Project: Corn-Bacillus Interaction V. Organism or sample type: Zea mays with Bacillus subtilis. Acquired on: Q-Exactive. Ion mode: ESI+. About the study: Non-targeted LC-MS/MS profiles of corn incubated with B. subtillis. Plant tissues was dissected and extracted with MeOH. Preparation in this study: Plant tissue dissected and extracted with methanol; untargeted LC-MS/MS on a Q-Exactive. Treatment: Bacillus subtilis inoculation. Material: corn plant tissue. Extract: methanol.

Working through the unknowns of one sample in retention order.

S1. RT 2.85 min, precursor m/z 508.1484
m/z=135.0441, I=999 = C8H7O2+
m/z=223.0604, I=528 = C11H11O5+
m/z=194.0447, I=242 = C9H8NO4+
m/z=153.0548, I=217 = C8H9O3+
m/z=224.1047, I=197 = C12H16O4+•
m/z=279.0860, I=149 = C14H15O6+
m/z=97.0285, I=127 = C5H5O2+
m/z=302.1027, I=122 = C16H16NO5+
m/z=127.0404, I=98
m/z=224.0679, I=95
m/z=136.0489, I=93
m/z=206.0965, I=86 = C15H12N+
m/z=81.0344, I=81 = C5H5O+
m/z=109.0298, I=75
Annotation: Tentative composition C23H26NO12+. Confidence 0.56.

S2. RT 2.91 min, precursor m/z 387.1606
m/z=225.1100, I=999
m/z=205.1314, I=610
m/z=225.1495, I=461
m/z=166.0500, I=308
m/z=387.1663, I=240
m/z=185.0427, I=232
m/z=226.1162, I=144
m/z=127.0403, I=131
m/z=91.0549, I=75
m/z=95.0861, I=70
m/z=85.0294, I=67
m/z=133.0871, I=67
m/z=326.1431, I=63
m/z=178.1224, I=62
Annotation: Fragments with one fitting formula: 95.0861 C7H11+, 91.0549 C7H7+. Formula: undetermined. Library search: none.

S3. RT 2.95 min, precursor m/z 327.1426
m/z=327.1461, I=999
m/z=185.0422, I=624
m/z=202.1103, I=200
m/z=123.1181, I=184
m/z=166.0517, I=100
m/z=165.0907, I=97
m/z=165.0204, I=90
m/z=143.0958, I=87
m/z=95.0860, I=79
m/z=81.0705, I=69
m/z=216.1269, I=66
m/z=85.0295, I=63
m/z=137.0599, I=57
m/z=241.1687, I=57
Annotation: Mass differences fit C6H10O5 to 165.0907. Fragments with one fitting formula: 95.0860 C7H11+, 81.0705 C6H9+. Formula: undetermined. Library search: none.

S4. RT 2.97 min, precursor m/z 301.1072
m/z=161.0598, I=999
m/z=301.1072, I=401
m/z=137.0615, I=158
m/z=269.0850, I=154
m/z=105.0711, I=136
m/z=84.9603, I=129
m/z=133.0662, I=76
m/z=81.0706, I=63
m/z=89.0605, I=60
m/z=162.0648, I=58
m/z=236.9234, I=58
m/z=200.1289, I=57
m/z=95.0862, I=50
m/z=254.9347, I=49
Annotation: Fragments with one fitting formula: 95.0862 C7H11+, 89.0605 C4H9O2+, 81.0706 C6H9+. Formula: undetermined. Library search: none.

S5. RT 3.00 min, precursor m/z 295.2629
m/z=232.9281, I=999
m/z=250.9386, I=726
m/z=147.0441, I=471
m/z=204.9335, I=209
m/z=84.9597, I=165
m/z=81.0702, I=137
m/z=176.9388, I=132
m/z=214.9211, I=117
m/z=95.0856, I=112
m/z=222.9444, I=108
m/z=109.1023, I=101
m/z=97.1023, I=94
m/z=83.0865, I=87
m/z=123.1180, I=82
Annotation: Fragments with one fitting formula: 95.0856 C7H11+, 81.0702 C6H9+. Formula: undetermined. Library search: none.

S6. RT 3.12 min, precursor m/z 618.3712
m/z=131.0703, I=999 = C6H11O3+
m/z=103.0754, I=111 = C5H11O2+
m/z=117.0909, I=100 = C6H13O2+
m/z=132.0738, I=71
m/z=189.1122, I=58 = C9H17O4+
m/z=439.2900, I=52 = C21H43O9+
m/z=447.3464, I=42
m/z=175.1330, I=37
m/z=140.0698, I=29
m/z=127.0405, I=27
m/z=89.0606, I=26
m/z=85.0292, I=24
m/z=133.0878, I=23
Annotation: Tentative composition C27H56NO14+. Confidence 0.57.

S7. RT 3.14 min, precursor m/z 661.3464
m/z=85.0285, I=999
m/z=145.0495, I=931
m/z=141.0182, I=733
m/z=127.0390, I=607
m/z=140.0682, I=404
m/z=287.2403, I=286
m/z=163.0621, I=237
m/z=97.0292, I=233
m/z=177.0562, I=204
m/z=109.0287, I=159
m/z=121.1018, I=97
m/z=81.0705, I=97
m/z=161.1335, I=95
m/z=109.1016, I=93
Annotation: Fragments with one fitting formula: 127.0390 C6H7O3+, 121.1018 C9H13+, 109.1016 C8H13+, 109.0287 C6H5O2+, 97.0292 C5H5O2+, 85.0285 C4H5O2+, 81.0705 C6H9+. Formula: undetermined. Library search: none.

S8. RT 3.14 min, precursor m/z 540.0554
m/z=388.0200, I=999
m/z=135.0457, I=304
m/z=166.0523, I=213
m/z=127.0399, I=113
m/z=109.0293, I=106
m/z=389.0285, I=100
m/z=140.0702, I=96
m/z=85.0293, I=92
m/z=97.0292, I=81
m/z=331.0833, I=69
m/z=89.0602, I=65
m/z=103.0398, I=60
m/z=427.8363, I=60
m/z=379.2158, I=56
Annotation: Fragments with one fitting formula: 127.0399 C6H7O3+, 109.0293 C6H5O2+, 103.0398 C4H7O3+, 97.0292 C5H5O2+, 89.0602 C4H9O2+, 85.0293 C4H5O2+. Formula: undetermined. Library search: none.

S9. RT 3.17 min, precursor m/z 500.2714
m/z=85.0285, I=999 = C4H5O2+
m/z=145.0496, I=591 = C6H9O4+
m/z=127.0390, I=412 = C6H7O3+
m/z=97.0294, I=262 = C5H5O2+
m/z=89.0598, I=254 = C4H9O2+
m/z=140.0686, I=209
m/z=109.0295, I=158
m/z=163.0617, I=106
m/z=133.0872, I=71
m/z=159.1394, I=65
m/z=177.1146, I=62
m/z=177.0571, I=53
m/z=447.3510, I=53
m/z=99.0449, I=53 = C5H7O2+
Annotation: Ion C21H42NO12+, likely [M+NH4]+ of C21H38O12; structure open. Confidence 0.74.

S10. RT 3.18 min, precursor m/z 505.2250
m/z=505.2232, I=999 = precursor
m/z=347.0952, I=724 = C12H20NaO10+
m/z=140.0696, I=55
m/z=127.0402, I=54
m/z=89.0607, I=43 = C4H9O2+
m/z=348.1010, I=42
m/z=147.0457, I=41
m/z=455.3084, I=41
m/z=464.1923, I=39
m/z=85.0291, I=39 = C4H5O2+
m/z=349.1042, I=34
m/z=269.1220, I=34 = C10H21O8+
Annotation: Ion C21H38NaO12+, likely [M+Na]+ of C21H38O12; structure open. This scan alone may not settle the call. Confidence 0.88.

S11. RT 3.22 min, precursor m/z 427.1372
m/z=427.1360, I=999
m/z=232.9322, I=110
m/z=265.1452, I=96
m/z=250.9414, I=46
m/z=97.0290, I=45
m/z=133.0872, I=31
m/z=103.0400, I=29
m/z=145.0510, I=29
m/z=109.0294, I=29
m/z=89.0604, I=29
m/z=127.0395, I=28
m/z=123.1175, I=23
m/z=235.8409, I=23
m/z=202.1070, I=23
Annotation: Fragments with one fitting formula: 127.0395 C6H7O3+, 123.1175 C9H15+, 97.0290 C5H5O2+, 89.0604 C4H9O2+. Possible markers: 89.0604 (polyethylene glycol unit). Formula: undetermined. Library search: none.

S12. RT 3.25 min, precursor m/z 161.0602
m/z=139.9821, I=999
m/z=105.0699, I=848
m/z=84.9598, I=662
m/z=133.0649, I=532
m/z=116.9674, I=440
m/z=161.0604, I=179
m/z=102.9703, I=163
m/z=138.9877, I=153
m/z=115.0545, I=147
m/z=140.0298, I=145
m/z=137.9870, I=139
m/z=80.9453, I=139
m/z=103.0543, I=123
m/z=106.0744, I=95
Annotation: Mass differences fit CO to 133.0649, CH2O2 to 115.0545. Fragments with one fitting formula: 115.0545 C9H7+, 105.0699 C8H9+, 103.0543 C8H7+. Formula: undetermined. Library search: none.

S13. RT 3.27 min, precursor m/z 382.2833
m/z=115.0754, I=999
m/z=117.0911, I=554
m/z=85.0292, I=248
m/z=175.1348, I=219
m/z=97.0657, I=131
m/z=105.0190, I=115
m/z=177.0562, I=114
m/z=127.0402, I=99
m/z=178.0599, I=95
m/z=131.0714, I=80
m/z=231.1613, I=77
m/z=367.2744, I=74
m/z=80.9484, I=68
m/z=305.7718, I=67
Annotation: Fragments with one fitting formula: 117.0911 C6H13O2+, 105.0190 C3H5O4+, 97.0657 C6H9O+, 85.0292 C4H5O2+. Formula: undetermined. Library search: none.

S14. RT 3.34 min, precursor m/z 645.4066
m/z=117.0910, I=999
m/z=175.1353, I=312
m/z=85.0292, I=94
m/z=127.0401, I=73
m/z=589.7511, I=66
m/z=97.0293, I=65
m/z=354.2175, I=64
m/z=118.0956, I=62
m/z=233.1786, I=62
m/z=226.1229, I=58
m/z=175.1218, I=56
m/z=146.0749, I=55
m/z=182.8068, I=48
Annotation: Fragments with one fitting formula: 97.0293 C5H5O2+, 85.0292 C4H5O2+. Formula: undetermined. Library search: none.

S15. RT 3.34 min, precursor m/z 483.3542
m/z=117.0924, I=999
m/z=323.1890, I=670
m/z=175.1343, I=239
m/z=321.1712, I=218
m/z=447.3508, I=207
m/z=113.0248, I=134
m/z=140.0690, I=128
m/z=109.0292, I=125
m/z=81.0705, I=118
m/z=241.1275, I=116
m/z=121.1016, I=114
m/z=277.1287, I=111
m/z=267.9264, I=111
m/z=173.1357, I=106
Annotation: Tentative composition C24H51O9+.

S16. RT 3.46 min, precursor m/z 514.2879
m/z=177.0546, I=999 = C10H9O3+
m/z=85.0285, I=451 = C4H5O2+
m/z=145.0497, I=323 = C6H9O4+
m/z=127.0406, I=239
m/z=145.0289, I=187 = C9H5O2+
m/z=97.0286, I=157 = C5H5O2+
m/z=163.0622, I=89
m/z=109.0295, I=82
m/z=133.0875, I=79
m/z=178.0610, I=76
m/z=303.0906, I=75 = C9H19O11+
m/z=447.3553, I=72
m/z=141.0199, I=71
m/z=89.0602, I=51 = C4H9O2+
Annotation: Ion C22H44NO12+, likely [M+NH4]+ of C22H40O12; structure open. Confidence 0.75.

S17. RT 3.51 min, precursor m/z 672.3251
m/z=145.0495, I=999 = C6H9O4+
m/z=85.0286, I=849 = C4H5O2+
m/z=141.0183, I=623 = C6H5O4+
m/z=127.0388, I=452 = C6H7O3+
m/z=97.0294, I=240 = C5H5O2+
m/z=317.2151, I=169 = C23H27N+•
m/z=163.0616, I=159
m/z=159.0305, I=84
m/z=299.2031, I=79
m/z=91.0397, I=72 = C3H7O3+
m/z=109.0292, I=70 = C6H5O2+
m/z=95.0859, I=68 = C7H11+
m/z=79.0551, I=45 = C6H7+
m/z=137.9841, I=45
Annotation: Tentative composition C32H50NO14+. Another ion of the same compound would help confirm this. Confidence 0.63.

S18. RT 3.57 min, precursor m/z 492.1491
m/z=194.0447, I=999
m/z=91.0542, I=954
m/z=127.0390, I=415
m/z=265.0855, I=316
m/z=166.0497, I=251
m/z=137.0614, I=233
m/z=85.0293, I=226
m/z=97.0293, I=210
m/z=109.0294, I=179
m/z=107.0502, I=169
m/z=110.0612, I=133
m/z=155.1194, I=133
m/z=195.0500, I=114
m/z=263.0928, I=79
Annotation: Fragments with one fitting formula: 127.0390 C6H7O3+, 97.0293 C5H5O2+, 91.0542 C7H7+, 85.0293 C4H5O2+. Possible markers: 91.0542 (benzyl or tropylium). Formula: undetermined. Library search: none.

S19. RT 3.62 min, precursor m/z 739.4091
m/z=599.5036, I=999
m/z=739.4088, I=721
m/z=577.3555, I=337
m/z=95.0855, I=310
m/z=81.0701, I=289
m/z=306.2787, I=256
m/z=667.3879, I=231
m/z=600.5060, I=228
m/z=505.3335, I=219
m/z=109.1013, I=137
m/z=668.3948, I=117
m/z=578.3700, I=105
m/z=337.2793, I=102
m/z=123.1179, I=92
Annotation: Mass differences fit C6H10O5 to 577.3555. Fragments with one fitting formula: 109.1013 C8H13+, 95.0855 C7H11+, 81.0701 C6H9+. Formula: undetermined. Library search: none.

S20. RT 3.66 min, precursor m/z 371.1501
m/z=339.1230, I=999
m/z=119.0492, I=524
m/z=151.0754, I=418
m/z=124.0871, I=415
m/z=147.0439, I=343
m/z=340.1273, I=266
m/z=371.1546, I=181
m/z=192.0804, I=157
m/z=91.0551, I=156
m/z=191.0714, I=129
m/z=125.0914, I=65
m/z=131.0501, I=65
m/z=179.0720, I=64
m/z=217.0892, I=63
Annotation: Mass differences fit CH4O to 339.1230. Fragments with one fitting formula: 91.0551 C7H7+. Possible markers: 91.0551 (benzyl or tropylium). Formula: undetermined. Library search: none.

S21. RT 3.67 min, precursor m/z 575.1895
m/z=575.1884, I=999 = precursor
m/z=133.0859, I=209 = C6H13O3+
m/z=202.0598, I=176 = C10H11NaO3+•
m/z=89.0599, I=130 = C4H9O2+
m/z=95.0864, I=114 = C7H11+
m/z=232.0742, I=103 = C13H12O4+•
m/z=81.0709, I=95
m/z=109.1021, I=40 = C8H13+
m/z=140.0692, I=27
m/z=103.0395, I=27 = C4H7O3+
m/z=334.7352, I=26
m/z=395.1138, I=26 = C22H19O7+
m/z=123.1174, I=24 = C9H15+
m/z=147.0459, I=23
Annotation: Ion C30H32NaO10+, likely [M+Na]+ of C30H32O10; structure open. Another ion of the same compound would help confirm this. Confidence 0.84.

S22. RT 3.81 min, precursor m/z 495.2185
m/z=333.1671, I=999 = C17H26NaO5+
m/z=495.2198, I=477 = precursor
m/z=334.1705, I=235
m/z=331.0809, I=174
m/z=333.1310, I=46 = C16H22NaO6+
m/z=383.2496, I=41
m/z=109.1020, I=35
m/z=103.0399, I=22
Annotation: Ion C23H36NaO10+, likely [M+Na]+ of C23H36O10; structure open. Confidence 0.88.

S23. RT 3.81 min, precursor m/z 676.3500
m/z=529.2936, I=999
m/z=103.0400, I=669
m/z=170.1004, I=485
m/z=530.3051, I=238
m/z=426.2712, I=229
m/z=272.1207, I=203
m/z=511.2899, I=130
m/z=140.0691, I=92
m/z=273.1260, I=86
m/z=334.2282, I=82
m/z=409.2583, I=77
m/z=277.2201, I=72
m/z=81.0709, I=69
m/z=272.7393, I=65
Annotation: Ranked ion formulas (unconfirmed): C34H55NNaO9S+ (score 0.13, explains 78%). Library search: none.

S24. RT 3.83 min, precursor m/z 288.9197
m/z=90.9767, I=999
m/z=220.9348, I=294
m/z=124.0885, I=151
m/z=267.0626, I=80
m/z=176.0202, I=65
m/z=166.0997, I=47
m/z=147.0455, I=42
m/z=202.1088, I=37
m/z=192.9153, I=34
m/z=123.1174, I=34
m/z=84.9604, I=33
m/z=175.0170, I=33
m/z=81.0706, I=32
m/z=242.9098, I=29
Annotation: Reads as inorganic or metal-containing ion. Confidence 0.80.

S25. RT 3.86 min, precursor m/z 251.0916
m/z=177.0547, I=999 = C10H9O3+ loss of C3H6O2
m/z=251.0916, I=583 = precursor
m/z=145.0284, I=406 = C9H5O2+
m/z=104.1070, I=303
m/z=80.9487, I=146
m/z=178.0600, I=99
m/z=195.1034, I=63
m/z=146.0333, I=63
m/z=117.0345, I=55 = C8H5O+
m/z=233.1567, I=43
m/z=81.0706, I=36
m/z=109.1017, I=35
m/z=84.9603, I=30
m/z=133.9492, I=29
Annotation: Tentative composition C13H15O5+. Confidence 0.57.
Ranked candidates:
1-feruloyl-glycerol, COc1cc(C=CC(=O)OCC(O)CO)ccc1O as [M+H-H2O]+: 0.10
COc1cc(C=CC(=O)OCC2CO2)ccc1O as [M+H]+: 0.06
other: 0.84

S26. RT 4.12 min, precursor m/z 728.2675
m/z=147.0441, I=999 = C9H7O2+
m/z=245.0810, I=172 = C14H13O4+
m/z=148.0474, I=118
m/z=246.0886, I=44
m/z=167.0722, I=41
m/z=119.0504, I=40
Annotation: Tentative composition C40H42NO12+. Another ion of the same compound would help confirm this. Confidence 0.51.

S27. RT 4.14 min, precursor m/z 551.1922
m/z=147.0442, I=999 = C9H7O2+
m/z=119.0493, I=134 = C8H7O+
m/z=184.0762, I=88
m/z=387.1511, I=79
m/z=148.0491, I=77
m/z=355.1251, I=61
m/z=91.0550, I=57 = C7H7+
m/z=172.0541, I=47
m/z=215.0721, I=29
Annotation: Tentative composition C30H31O10+. Another ion of the same compound would help confirm this. Confidence 0.73.

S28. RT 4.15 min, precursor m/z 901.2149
m/z=901.2149, I=999 = precursor
m/z=147.0440, I=380 = C9H7O2+
m/z=107.1428, I=65
m/z=627.7972, I=62
m/z=140.0085, I=51
Annotation: [M+K]+ of C40H46O21; a weak lead is COc1cc(C=CC(=O)OCC2OC(COC(C)=O)(OC3OC(COC(C)=O)C(O)C(OC(C)=O)C3OC(C)=O)C(OC(=O)C=Cc3ccc(O)c(OC)c3)C2O)ccc1O or something close to it. Likely class: Carboxylic acids and derivatives. Another ion of the same compound would help confirm this. Confidence 0.52.

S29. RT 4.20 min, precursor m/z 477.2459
m/z=315.1928, I=999 = C18H28NaO3+
m/z=477.2468, I=579 = precursor
m/z=316.1962, I=226
m/z=185.0433, I=37
m/z=315.1587, I=35
m/z=89.0603, I=29
m/z=317.2020, I=25
Annotation: Ion C24H38NaO8+, likely [M+Na]+ of C24H38O8; structure open. This scan alone may not settle the call. Confidence 0.72.
